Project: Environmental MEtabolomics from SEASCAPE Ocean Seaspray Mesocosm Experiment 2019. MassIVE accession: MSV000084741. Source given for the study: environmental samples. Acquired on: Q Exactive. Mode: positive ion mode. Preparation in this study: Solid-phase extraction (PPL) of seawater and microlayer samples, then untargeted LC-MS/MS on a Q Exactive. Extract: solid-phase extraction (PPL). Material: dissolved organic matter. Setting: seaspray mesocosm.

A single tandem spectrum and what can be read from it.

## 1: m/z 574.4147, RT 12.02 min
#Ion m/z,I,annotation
57.0333,19,C3H5O+
59.0488,34,C3H7O+
75.0437,40,C3H7O2+
115.0748,15,C6H11O2+
117.0543,100,C5H9O3+
117.0906,13,C6H13O2+
133.0854,38,C6H13O3+
170.1168,16,C9H16NO2+
486.3009,12,
556.3388,29,
Call: C27H60NO11+; most likely C27H56O11 as [M+NH4]+. No structure assigned. This scan alone may not settle the call. (p = 0.79)
